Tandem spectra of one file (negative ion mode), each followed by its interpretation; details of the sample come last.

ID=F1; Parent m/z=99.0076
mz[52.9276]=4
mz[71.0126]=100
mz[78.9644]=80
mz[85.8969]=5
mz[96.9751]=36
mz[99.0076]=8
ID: Ion formula C4H3O3-; adduct and structure open. RT = 448 s CE 30.

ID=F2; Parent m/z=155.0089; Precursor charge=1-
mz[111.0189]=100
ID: [M-H]- of C5H4N2O4; best candidate, uncertain: Orotic acid, O=C(O)c1cc(O)nc(O)n1. This scan alone may not settle the call. RT = 437 s CE 30.
Ranked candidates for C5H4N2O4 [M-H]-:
Orotic acid, O=C(O)c1cc(O)nc(O)n1: 0.53
something else: 0.47
Peak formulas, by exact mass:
111.0189 C4H3N2O2- (loss of CO2)

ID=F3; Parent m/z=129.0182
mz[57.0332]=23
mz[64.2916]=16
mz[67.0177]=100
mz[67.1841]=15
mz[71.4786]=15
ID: Ion formula C5H5O4-; adduct and structure open. This scan alone may not settle the call. The spectrum may be mixed. RT = 449 s CE 30.
Peak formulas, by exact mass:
57.0332 C3H5O- (loss of C2O3)
67.0177 C4H3O- (loss of CH2O3)

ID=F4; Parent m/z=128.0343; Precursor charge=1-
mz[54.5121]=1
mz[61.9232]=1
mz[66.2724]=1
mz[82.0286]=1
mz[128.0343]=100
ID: Ion formula C5H6NO3-; adduct and structure open. This scan alone may not settle the call. RT = 432 s CE 30.

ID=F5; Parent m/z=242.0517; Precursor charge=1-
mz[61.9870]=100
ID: Best ion formula, uncertain: C6H12NO9-. This scan alone may not settle the call. RT = 435 s CE 30.

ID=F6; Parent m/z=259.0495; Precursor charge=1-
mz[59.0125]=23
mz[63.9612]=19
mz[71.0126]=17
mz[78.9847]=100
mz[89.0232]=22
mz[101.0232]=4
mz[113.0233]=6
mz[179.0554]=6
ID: [M-H]- of C7H16O8S; best candidate, uncertain: 1-methylsulfonylhexane-1,2,3,4,5,6-hexol, CS(=O)(=O)C(O)C(O)C(O)C(O)C(O)CO. RT = 437 s CE 30.
Ranked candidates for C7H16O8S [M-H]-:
1-methylsulfonylhexane-1,2,3,4,5,6-hexol, CS(=O)(=O)C(O)C(O)C(O)C(O)C(O)CO: 0.68
something else: 0.32
Peak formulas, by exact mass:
59.0125 C2H3O2-
71.0126 C3H3O2-
78.9847 CH3O2S-
89.0232 C3H5O3-
101.0232 C4H5O3-
113.0233 C5H5O3-
179.0554 C6H11O6- (loss of CH4O2S)

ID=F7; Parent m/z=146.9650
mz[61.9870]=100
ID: Reads as inorganic or metal-containing ion. This scan alone may not settle the call. RT = 447 s CE 30.

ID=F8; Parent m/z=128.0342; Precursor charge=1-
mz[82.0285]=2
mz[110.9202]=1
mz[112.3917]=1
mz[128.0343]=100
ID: Ion formula C5H6NO3-; adduct and structure open. This scan alone may not settle the call. RT = 436 s CE 30.
Peak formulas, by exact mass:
82.0285 C4H4NO- (loss of CH2O2)
128.0343 C5H6NO3- (precursor)

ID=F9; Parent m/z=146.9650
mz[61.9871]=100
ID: Reads as inorganic or metal-containing ion. This scan alone may not settle the call. RT = 440 s CE 30.

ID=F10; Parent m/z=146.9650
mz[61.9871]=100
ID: Reads as inorganic or metal-containing ion. This scan alone may not settle the call. RT = 437 s CE 30.

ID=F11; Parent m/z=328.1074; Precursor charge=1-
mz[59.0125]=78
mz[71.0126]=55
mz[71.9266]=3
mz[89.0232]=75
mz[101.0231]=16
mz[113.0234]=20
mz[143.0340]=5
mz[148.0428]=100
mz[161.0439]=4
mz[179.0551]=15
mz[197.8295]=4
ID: Tentative formulas, best first: C11H22NO8S-, score 0.42; C11H24NO6P2-, score 0.19. Precursor loses C6H12O6 to 148.0428. RT = 438 s CE 30.

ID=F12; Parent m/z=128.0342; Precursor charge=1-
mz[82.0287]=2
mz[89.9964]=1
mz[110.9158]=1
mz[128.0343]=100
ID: Best ion formula, uncertain: C5H6NO3-. RT = 450 s CE 30.

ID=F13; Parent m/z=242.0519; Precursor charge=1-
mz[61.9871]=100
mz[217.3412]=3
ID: Best ion formula, uncertain: C6H12NO9-. This scan alone may not settle the call. RT = 432 s CE 30.

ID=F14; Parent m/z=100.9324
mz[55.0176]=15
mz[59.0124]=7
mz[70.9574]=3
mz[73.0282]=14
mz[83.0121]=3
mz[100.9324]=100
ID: Unassigned. RT = 444 s CE 30.

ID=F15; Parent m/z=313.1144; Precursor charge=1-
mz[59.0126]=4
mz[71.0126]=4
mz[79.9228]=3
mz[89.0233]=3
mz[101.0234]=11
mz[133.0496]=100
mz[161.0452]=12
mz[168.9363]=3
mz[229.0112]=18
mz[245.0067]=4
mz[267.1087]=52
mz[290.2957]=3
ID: Best ion formula, uncertain: C11H21O10-. RT = 449 s CE 30.
Peak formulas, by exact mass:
59.0126 C2H3O2-
101.0234 C4H5O3-
133.0496 C5H9O4-
161.0452 C6H9O5-

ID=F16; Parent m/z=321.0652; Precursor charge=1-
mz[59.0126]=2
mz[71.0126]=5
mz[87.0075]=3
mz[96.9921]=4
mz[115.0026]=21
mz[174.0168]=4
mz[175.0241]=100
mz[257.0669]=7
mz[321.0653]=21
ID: Tentative formulas, best first: C12H17O8S-, score 0.85. The first would be C12H18O8S as [M-H]-. Assuming C12H17O8S-: peaks explained: 175.0241 C6H7O6-, 115.0026 C4H3O4-, 96.9921 C4HO3-, 71.0126 C3H3O2-. RT = 431 s CE 30.

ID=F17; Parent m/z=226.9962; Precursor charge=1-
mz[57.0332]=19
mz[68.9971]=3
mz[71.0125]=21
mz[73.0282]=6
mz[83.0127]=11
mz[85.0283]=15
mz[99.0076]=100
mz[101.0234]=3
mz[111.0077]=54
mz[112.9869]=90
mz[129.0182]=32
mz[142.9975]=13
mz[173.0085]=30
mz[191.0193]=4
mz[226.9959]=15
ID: Likely formula C6H9ClO7 ([M-H]-, ion C6H8ClO7-). RT = 451 s CE 30.
Ranked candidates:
O=C1OC(C(O)CO)C2(O)OC12O as [M+Cl]-: 0.08
5-[(1S)-1,2-dihydroxyethyl]-4-hydroperoxyoxolane-2,3-dione, O=C1OC(C(O)CO)C(OO)C1=O as [M+Cl]-: 0.07
5-[(1S)-1,2-dihydroxyethyl]-3,3-dihydroxyoxolane-2,4-dione, O=C1OC(C(O)CO)C(=O)C1(O)O as [M+Cl]-: 0.06
O=C(O)C(O)C(O)C(Cl)C(O)C(=O)O as [M-H]- (in silico): 0.04
something else: 0.75
Peak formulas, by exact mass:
57.0332 C3H5O-
71.0125 C3H3O2-
73.0282 C3H5O2-
83.0127 C4H3O2-
85.0283 C4H5O2-
99.0076 C4H3O3-
111.0077 C5H3O3-
112.9869 C4HO4-
129.0182 C5H5O4- (loss of CH3ClO3)
142.9975 C5H3O5- (loss of CH5ClO2)
173.0085 C6H5O6- (loss of H3ClO)
226.9959 C6H8ClO7- (precursor)

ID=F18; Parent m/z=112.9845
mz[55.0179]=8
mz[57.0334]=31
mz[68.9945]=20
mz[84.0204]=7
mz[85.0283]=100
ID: Ion formula C2F3O2-; adduct and structure open. Much of the strong signal is not assigned to this ion. RT = 444 s CE 30.

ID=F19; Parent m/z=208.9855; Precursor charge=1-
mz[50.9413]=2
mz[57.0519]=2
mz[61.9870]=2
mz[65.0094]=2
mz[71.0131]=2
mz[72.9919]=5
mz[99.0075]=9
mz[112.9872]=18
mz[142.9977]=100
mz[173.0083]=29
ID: Tentatively Dehydroascorbic acid, O=C1OC(C(O)CO)C(=O)C1=O or a related isomer (C6H6O6, [M+Cl]-). RT = 433 s CE 30.
Ranked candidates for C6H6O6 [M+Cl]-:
Dehydroascorbic acid, O=C1OC(C(O)CO)C(=O)C1=O: 0.40
something else: 0.60
Peak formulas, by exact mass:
72.9919 C2HO3-
99.0075 C4H3O3-
112.9872 C4HO4- (loss of C2H5ClO2)
142.9977 C5H3O5- (loss of CH3ClO)
173.0083 C6H5O6- (loss of HCl)

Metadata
Species: Arabidopsis thaliana
Acquired on: Thermo Q Exactive HF hybrid Orbitrap
Preparation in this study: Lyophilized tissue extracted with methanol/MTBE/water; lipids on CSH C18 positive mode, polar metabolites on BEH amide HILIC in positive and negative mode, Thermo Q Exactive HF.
Method: HILIC amide, negative mode
Material: plant tissue
Title: Arabidopsis Nit1 knockout metabolomics
